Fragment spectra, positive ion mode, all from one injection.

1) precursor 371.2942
371.295	100	C25H39O2+ precursor
135.117	34	C10H15+
81.070	34	C6H9+
95.086	32	C7H11+
109.101	28	C8H13+
149.132	27	C11H17+
161.132	24	C12H17+
147.117	22	C11H15+
215.179	22	C16H23+ (C9H16O2 lost)
107.085	22	C8H11+
133.101	19	C10H13+
121.101	18	C9H13+
261.185	18	C17H25O2+ (C8H14 lost)
119.085	17	C9H11+
Annotation: Likely Methyl Deoxycholate, COC(=O)CCC(C)C1CCC2C3CCC4CC(O)CCC4(C)C3CC(O)C12C or a close isomer (C25H42O4, [M+H-2H2O]+). Likely class: Steroids and steroid derivatives. RT 6.7 min.
Chance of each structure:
Methyl Deoxycholate, COC(=O)CCC(C)C1CCC2C3CCC4CC(O)CCC4(C)C3CC(O)C12C as [M+H-2H2O]+ (0.24)
COC(=O)CCC(C)C1CCC2C3C(O)CC4CC(O)CCC4(C)C3CCC12C as [M+H-2H2O]+ (0.06)
COC(=O)CCC(C)C1CCC2C3CCC4C=CCCC4(C)C3CC(O)C12C as [M+H-H2O]+ (0.05)
COC(=O)CCC(C)C1CCC2C3CCC4CC(O)CCC4(C)C3C(O)CC12C as [M+H-2H2O]+ (0.05)
CC(CCC(=O)O)C1(C)CCC2C3C(O)CC4CC(O)CCC4(C)C3CCC21C as [M+H-2H2O]+ (0.03)
not listed (0.57)

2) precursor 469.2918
155.010	100	C3H8O5P+
98.984	45	H4O4P+
97.101	15	C7H13+
173.021	14	C3H10O6P+
229.048	8	C6H14O7P+
429.298	6
69.070	5	C5H9+
319.096	4
221.090	4
167.050	4
266.725	3
Annotation: Tentatively the lipid LPG O-16:1 (C22H45O8P, [M+H]+). RT 6.8 min.

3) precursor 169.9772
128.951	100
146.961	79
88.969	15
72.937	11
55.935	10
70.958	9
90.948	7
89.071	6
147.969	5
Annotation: Likely inorganic or metal-containing ion. RT 6.6 min.

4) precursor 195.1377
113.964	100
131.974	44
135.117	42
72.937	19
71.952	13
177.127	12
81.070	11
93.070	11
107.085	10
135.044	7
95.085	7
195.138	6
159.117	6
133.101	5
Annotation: C12H19O2+; most likely C12H18O2 as [M+H]+. No structure assigned. Much of the strong signal is not assigned to this ion. RT 6.7 min.

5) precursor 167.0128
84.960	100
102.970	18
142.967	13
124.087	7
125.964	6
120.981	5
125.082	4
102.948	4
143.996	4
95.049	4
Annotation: Likely inorganic or metal-containing ion. RT 6.8 min.

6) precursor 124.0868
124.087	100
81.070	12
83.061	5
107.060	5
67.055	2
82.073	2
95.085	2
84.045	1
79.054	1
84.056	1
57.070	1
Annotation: Composition C6H10N3+; not identified further. RT 6.7 min.

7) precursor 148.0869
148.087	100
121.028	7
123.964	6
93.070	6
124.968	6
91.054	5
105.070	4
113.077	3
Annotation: Best ion formula, uncertain: C8H10N3+. RT 6.5 min.

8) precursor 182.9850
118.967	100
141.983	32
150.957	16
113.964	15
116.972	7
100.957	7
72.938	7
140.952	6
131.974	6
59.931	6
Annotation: Likely inorganic or metal-containing ion. RT 6.8 min.

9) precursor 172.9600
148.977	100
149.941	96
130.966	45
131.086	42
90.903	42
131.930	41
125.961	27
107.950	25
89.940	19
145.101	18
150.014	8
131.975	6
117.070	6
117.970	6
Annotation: Likely inorganic or metal-containing ion. RT 6.4 min.

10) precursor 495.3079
155.010	100	C3H8O5P+
98.984	51	H4O4P+
455.313	48
173.022	26	C3H10O6P+
81.070	6	C6H9+
273.097	5
205.997	5
95.085	4	C7H11+
73.991	4
50.040	4
Annotation: Tentatively the lipid LPG O-18:2 (C24H47O8P, [M+H]+). RT 6.8 min.

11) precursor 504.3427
104.107	100	C5H14NO+
445.269	53	C21H43NaO6P+ (C3H9N lost)
86.097	28	C5H12N+
504.348	10	C24H52NNaO6P+ precursor
283.852	8
460.233	7
270.712	7
425.075	7
60.974	4
Annotation: Tentatively the lipid LPC O-16:0 (C24H52NO6P, [M+Na]+). RT 6.4 min.

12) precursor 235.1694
235.169	100	C15H23O2+ precursor
179.107	31	C11H15O2+ (C4H8 lost)
57.070	17	C4H9+ (C11H14O2 lost)
180.110	2
102.979	1
78.917	1
Annotation: [M+H]+ of C15H22O2; best candidate, uncertain: 3,5-Ditert-butyl-4-hydroxybenzaldehyde, CC(C)(C)c1cc(C=O)cc(C(C)(C)C)c1O. RT 6.3 min.
Chance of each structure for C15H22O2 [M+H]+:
3,5-Ditert-butyl-4-hydroxybenzaldehyde, CC(C)(C)c1cc(C=O)cc(C(C)(C)C)c1O (0.69)
3,5-Di-tert-butylsalicylaldehyde, CC(C)(C)c1cc(C=O)c(O)c(C(C)(C)C)c1 (0.19)
3,5-Di-tert-butylbenzoic acid, CC(C)(C)c1cc(C(=O)O)cc(C(C)(C)C)c1 (0.03)
not listed (0.09)

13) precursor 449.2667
155.010	100	C3H8O5P+
137.000	67	C3H6O4P+
313.272	39
449.265	37	C22H42O7P+ precursor
57.070	25	C4H9+
98.984	25	H4O4P+
193.027	15	C6H10O5P+
71.086	13	C5H11+
85.101	13	C6H13+
95.086	12	C7H11+
109.102	11	C8H13+
83.086	9	C6H11+
211.038	8
256.822	7
Annotation: Best ion formula, uncertain: C22H42O7P+. This ion alone may not settle the call. RT 6.4 min.

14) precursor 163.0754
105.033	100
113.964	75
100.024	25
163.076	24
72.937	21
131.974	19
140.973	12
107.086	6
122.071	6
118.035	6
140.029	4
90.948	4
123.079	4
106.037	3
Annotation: Composition C10H11O2+; not identified further. RT 6.5 min.

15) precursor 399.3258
399.326	100	C27H43O2+ precursor
95.086	34	C7H11+
109.101	32	C8H13+
107.085	31	C8H11+
135.117	16	C10H15+
81.070	12	C6H9+
147.117	11	C11H15+
263.202	10
219.096	9
161.132	9	C12H17+
277.217	8	C18H29O2+ (C9H14 lost)
163.148	8	C12H19+
267.709	8
259.224	8
Annotation: C27H43O2+; most likely C27H42O2 as [M+H]+. No structure assigned. Likely class: Steroids and steroid derivatives. RT 6.3 min.
Chance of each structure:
Calcitriol, C=C1C(=CC=C2CCCC3(C)C2CCC3C(C)CCCC(C)(C)O)CC(O)CC1O as [M+H-H2O]+ (0.14)
Secalciferol, C=C1CCC(O)CC1=CC=C1CCCC2(C)C1CCC2C(C)CCC(O)C(C)(C)O as [M+H-H2O]+ (0.06)
CCC(=O)OC#CCC(C)C1CCC2C3CCC4CCCCC4(C)C3CCC12C as [M+H]+ (0.06)
C=C(C)C(=O)C(=O)CC(C)C1CCC2C3CCC4CCCCC4(C)C3CCC12C as [M+H]+ (0.03)
not listed (0.71)

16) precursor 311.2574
311.257	100	C19H35O3+ precursor
83.086	20	C6H11+
73.029	17	C3H5O2+
57.070	8	C4H9+
55.018	7	C3H3O+
69.070	7	C5H9+
81.070	6	C6H9+
55.055	6	C4H7+
129.054	5	C6H9O3+ (C13H26 lost)
97.101	4	C7H13+
57.034	4	C3H5O+
73.972	4
Annotation: Tentatively the lipid MG 16:1 (C19H36O4, [M+H-H2O]+). RT 6.3 min.

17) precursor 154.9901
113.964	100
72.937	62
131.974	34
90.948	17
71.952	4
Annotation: Likely inorganic or metal-containing ion. RT 6.6 min.

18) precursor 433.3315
273.221	100	C19H29O+ (C8H16O3 lost)
255.211	71	C19H27+ (C8H18O4 lost)
147.117	22	C11H15+
433.334	14	C27H45O4+ precursor
161.133	8	C12H17+
173.133	7	C13H17+
85.065	7	C5H9O+
274.223	7
280.189	7
356.188	6
113.060	6	C6H9O2+
105.094	5
Annotation: Tentatively Barbourgenin, CC1C2C(CC3C4CCC5CC(O)CCC5(C)C4CCC32C)OC12CCC(CO)CO2 or a related isomer (C27H44O4, [M+H]+). RT 6.4 min.
Chance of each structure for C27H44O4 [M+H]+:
Barbourgenin, CC1C2C(CC3C4CCC5CC(O)CCC5(C)C4CCC32C)OC12CCC(CO)CO2 (0.05)
CC1C2C(CC3C4CCC5CC(O)CCC5(C)C4CCC32C)OC12CCC(C)(O)CO2 (0.05)
CC1COC2(OC3CC4C5CCC6CC(O)CCC6(C)C5CCC4(C)C3C2C)C(O)C1 (0.04)
CC1COC(C2(O)OC3CC4C5CCC6CC(O)CCC6(C)C5CCC4(C)C3C2C)C1 (0.03)
not listed (0.83)

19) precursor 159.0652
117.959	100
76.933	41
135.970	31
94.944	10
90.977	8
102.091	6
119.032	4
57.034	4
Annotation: Likely inorganic or metal-containing ion. RT 6.9 min.

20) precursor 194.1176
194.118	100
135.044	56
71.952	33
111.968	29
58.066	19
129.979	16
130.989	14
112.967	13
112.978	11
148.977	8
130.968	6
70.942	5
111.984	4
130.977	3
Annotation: C11H16NO2+; most likely C11H16NO2 as [M]+. No structure assigned. RT 6.4 min.

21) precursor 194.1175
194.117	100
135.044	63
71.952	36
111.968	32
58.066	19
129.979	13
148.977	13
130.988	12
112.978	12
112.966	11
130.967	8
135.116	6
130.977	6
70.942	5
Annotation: C11H16NO2+; most likely C11H16NO2 as [M]+. No structure assigned. RT 6.8 min.

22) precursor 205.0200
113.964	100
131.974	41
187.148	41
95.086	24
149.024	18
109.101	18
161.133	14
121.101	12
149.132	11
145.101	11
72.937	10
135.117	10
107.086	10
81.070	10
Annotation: Likely iron adduct ion: FeC4H13N4S+. RT 6.7 min.

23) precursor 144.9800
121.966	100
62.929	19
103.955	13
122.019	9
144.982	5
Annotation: Likely inorganic or metal-containing ion. A better scan would help confirm this. RT 6.9 min.

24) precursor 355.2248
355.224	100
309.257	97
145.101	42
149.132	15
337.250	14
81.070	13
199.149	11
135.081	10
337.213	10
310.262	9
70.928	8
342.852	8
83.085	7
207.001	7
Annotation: Composition C21H32NaO3+; not identified further. A better scan would help confirm this. RT 6.5 min.

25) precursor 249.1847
249.185	100	C16H25O2+ precursor
193.122	60	C12H17O2+ from *c1cc(C(C)=O)cc(C(C)(C)C)c1O
57.070	23	C4H9+ from *C(C)(C)C
137.060	11	C8H9O2+ (C8H16 lost)
194.125	3
Annotation: [M+H]+ of C16H24O2, probably 3',5'-Bis(tert-butyl)-4'-hydroxyacetophenone, CC(=O)c1cc(C(C)(C)C)c(O)c(C(C)(C)C)c1. RT 6.3 min.
Chance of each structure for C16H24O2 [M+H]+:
3',5'-Bis(tert-butyl)-4'-hydroxyacetophenone, CC(=O)c1cc(C(C)(C)C)c(O)c(C(C)(C)C)c1 (0.76)
1-(3,5-ditert-butyl-2-hydroxyphenyl)ethanone, CC(=O)c1cc(C(C)(C)C)cc(C(C)(C)C)c1O (0.03)
7-tert-butyl-2,2,8-trimethyl-3,4-dihydrochromen-6-ol, Cc1c2c(cc(O)c1C(C)(C)C)CCC(C)(C)O2 (0.03)
not listed (0.18)

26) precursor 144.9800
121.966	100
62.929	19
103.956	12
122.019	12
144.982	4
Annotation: Likely inorganic or metal-containing ion. RT 6.5 min.

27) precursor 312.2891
312.289	100	C19H38NO2+ precursor
60.045	59	C2H6NO+
95.086	34	C7H11+
252.267	31
81.070	22	C6H9+
67.055	21	C5H7+
270.280	19	C17H36NO+ (C2H2O lost)
248.902	14
109.102	13	C8H13+
294.279	12	C19H36NO+ (H2O lost)
83.086	11	C6H11+
266.912	7
69.070	7	C5H9+
192.911	6
Annotation: Tentatively the lipid Cer 19:0;O2 (C19H39NO3, [M+H-H2O]+). RT 6.6 min.

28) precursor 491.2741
491.274	100	C22H45NaO8P+ precursor
176.992	90	C3H7NaO5P+
251.029	50	C6H13NaO7P+
195.003	33	C3H9NaO6P+
399.227	10	C19H37NaO5P+ (C3H8O3 lost)
111.843	6
161.194	6
88.932	5
59.000	5
Annotation: Tentatively the lipid LPG O-16:1 (C22H45O8P, [M+Na]+). RT 6.6 min.

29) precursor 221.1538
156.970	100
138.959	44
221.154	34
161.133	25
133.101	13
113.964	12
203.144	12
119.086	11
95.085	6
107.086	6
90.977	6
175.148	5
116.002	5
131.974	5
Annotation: Best ion formula, uncertain: C14H21O2+. Much of the strong signal is not assigned to this ion. RT 6.4 min.

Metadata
Sample origin: Rattus
Mass spectrometer: Q Exactive
Preparation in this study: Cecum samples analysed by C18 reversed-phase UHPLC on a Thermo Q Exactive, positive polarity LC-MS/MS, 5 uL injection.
Material: cecum
Method: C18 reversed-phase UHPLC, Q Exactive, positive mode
Data set: SEED - Rat Cecum
Keywords: SEED, CMI, rat, cecum
